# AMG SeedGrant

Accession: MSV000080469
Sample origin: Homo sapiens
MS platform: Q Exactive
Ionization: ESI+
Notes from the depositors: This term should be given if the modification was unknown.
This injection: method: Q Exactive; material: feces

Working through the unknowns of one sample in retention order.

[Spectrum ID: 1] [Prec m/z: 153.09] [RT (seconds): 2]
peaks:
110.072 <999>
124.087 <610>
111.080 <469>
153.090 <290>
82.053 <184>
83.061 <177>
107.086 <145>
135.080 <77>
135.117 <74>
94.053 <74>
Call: Low-mass fragments fit 124.087 C6H10N3+, 107.086 C8H11+, 83.061 C4H7N2+.

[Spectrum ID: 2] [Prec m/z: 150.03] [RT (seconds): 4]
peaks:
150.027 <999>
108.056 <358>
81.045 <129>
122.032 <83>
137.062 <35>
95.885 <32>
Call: Reads as inorganic or metal-containing ion. This scan alone may not settle the call. Confidence 0.75.

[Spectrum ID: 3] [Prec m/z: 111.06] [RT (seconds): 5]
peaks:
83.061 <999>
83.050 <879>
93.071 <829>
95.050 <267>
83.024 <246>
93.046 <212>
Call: Unknown.

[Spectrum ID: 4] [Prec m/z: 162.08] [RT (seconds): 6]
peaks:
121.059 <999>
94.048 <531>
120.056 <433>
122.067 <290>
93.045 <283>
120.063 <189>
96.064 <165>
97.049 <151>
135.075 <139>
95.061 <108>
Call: Low-mass fragments fit 95.061 C5H7N2+, 93.045 C5H5N2+.

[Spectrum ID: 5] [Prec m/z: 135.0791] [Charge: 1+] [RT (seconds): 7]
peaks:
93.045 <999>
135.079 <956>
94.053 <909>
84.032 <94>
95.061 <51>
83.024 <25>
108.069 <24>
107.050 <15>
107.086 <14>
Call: Low-mass fragments fit 95.061 C5H7N2+, 93.045 C5H5N2+.

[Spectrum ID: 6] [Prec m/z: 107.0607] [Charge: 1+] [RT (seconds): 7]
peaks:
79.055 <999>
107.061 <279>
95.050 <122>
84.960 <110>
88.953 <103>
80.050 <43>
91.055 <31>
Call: Low-mass fragments fit 79.055 C6H7+.

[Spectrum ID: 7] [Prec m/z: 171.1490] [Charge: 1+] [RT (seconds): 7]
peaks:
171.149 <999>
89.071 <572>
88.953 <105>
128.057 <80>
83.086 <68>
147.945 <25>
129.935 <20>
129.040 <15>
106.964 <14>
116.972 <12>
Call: Low-mass fragments fit 89.071 C3H9N2O+, 83.086 C6H11+.

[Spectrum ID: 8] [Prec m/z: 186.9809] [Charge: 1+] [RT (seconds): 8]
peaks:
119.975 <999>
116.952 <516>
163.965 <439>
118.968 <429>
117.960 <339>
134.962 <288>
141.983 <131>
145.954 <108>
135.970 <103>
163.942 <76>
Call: Reads as inorganic or metal-containing ion. Confidence 0.80.

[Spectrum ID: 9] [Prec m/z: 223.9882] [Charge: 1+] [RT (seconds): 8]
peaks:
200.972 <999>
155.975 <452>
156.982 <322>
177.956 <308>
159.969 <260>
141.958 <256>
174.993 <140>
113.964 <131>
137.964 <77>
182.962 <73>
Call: Reads as inorganic or metal-containing ion. Confidence 0.80.

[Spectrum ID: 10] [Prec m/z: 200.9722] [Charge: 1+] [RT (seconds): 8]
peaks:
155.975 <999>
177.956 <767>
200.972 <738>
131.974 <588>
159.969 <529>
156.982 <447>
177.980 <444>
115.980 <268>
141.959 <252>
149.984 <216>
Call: Reads as inorganic or metal-containing ion. Confidence 0.80.

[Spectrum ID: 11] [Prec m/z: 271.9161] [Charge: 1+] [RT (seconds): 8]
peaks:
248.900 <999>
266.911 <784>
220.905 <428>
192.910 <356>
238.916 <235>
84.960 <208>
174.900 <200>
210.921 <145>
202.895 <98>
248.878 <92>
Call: Reads as inorganic or metal-containing ion. Confidence 0.80.

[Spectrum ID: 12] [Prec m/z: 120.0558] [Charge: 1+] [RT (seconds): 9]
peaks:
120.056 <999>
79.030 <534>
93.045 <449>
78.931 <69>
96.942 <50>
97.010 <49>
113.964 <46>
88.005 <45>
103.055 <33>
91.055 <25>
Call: Low-mass fragments fit 103.055 C8H7+, 93.045 C5H5N2+, 79.030 C4H3N2+.

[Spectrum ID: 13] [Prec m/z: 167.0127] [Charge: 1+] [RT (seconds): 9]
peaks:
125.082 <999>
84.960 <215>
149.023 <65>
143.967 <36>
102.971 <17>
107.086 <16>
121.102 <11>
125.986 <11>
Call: Reads as inorganic or metal-containing ion. This scan alone may not settle the call. Confidence 0.78.

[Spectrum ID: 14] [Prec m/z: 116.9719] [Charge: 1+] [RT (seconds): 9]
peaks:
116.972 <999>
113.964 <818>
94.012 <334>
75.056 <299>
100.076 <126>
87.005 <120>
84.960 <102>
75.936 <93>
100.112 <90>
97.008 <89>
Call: Unassigned.

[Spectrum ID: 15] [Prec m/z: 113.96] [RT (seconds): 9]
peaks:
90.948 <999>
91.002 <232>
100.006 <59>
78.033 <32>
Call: Reads as inorganic or metal-containing ion. Confidence 0.80.

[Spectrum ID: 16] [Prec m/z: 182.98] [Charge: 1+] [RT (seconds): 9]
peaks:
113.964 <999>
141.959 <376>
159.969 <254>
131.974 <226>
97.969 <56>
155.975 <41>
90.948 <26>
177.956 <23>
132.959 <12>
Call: Reads as inorganic or metal-containing ion. Confidence 0.80.

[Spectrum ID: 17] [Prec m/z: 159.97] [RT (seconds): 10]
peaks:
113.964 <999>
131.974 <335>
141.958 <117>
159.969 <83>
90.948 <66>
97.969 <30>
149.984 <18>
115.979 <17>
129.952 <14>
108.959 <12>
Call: Reads as inorganic or metal-containing ion. Confidence 0.80.

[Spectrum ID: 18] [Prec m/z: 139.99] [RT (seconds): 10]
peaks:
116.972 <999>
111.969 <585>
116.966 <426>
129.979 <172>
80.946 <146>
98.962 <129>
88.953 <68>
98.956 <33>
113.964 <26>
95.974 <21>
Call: Reads as inorganic or metal-containing ion. Confidence 0.80.

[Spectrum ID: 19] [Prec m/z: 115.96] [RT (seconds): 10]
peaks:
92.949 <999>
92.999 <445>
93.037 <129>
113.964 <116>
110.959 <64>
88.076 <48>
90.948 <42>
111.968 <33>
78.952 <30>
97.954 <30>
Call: Reads as inorganic or metal-containing ion. Confidence 0.80.

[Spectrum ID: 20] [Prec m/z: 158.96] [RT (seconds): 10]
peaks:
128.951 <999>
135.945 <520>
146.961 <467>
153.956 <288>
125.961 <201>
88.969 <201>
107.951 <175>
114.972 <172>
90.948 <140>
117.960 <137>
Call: Reads as inorganic or metal-containing ion. Confidence 0.80.

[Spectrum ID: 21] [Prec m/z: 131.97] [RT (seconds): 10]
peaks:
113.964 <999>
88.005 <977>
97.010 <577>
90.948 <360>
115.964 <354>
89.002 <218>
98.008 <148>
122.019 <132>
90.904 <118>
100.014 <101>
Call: Reads as inorganic or metal-containing ion. This scan alone may not settle the call. Confidence 0.78.

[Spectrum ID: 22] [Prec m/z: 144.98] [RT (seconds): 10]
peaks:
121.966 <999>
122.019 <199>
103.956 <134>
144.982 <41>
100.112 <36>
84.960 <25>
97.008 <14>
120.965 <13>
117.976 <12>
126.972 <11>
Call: Reads as inorganic or metal-containing ion. Confidence 0.80.

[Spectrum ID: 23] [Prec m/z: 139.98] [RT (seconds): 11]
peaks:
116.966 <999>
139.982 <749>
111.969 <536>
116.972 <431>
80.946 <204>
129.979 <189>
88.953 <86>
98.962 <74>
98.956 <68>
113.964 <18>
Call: Reads as inorganic or metal-containing ion. Confidence 0.80.

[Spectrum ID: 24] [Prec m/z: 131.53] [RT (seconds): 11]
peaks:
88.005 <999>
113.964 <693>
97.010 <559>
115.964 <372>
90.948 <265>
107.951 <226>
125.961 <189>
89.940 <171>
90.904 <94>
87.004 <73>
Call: Reads as inorganic or metal-containing ion. This scan alone may not settle the call. Confidence 0.78.

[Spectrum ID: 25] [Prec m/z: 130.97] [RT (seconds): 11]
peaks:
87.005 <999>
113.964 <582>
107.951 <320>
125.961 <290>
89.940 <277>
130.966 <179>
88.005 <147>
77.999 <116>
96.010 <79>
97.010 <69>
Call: Reads as inorganic or metal-containing ion. Confidence 0.80.

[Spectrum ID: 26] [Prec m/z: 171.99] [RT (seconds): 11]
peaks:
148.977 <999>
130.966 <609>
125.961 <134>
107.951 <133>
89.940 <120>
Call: Reads as inorganic or metal-containing ion. Confidence 0.80.

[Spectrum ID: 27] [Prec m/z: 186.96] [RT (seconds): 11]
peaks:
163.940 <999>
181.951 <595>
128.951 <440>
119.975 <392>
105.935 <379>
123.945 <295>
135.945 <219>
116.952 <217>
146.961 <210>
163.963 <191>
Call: Reads as inorganic or metal-containing ion. Confidence 0.80.

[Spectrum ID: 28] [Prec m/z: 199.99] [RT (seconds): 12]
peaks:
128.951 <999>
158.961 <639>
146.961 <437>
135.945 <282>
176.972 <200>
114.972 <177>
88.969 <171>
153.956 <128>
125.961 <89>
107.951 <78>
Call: Reads as inorganic or metal-containing ion. Confidence 0.80.

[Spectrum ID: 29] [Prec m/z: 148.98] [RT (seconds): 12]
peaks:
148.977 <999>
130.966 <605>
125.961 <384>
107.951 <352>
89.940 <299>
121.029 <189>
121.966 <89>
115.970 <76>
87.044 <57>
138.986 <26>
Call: Reads as inorganic or metal-containing ion. Confidence 0.80.

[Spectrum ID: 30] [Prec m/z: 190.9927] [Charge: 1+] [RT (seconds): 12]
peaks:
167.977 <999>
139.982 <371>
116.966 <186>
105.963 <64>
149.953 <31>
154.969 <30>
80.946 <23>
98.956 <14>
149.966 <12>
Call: Reads as inorganic or metal-containing ion. Confidence 0.80.

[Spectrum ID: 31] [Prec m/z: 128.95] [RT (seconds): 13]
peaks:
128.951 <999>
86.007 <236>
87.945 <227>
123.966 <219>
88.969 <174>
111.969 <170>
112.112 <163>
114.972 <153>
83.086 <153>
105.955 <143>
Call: Reads as inorganic or metal-containing ion. Confidence 0.80.

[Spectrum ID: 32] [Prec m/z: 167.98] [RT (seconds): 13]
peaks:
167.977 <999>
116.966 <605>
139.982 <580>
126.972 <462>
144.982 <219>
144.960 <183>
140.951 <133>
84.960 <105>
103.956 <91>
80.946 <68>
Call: Reads as inorganic or metal-containing ion. Confidence 0.80.

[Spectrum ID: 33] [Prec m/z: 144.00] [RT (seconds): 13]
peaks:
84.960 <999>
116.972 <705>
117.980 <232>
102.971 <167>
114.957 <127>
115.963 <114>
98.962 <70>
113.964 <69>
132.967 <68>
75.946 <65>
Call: Reads as inorganic or metal-containing ion. Confidence 0.80.

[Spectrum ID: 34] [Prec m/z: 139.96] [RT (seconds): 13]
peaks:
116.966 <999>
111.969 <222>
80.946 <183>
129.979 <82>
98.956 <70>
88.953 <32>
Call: Reads as inorganic or metal-containing ion. Confidence 0.80.
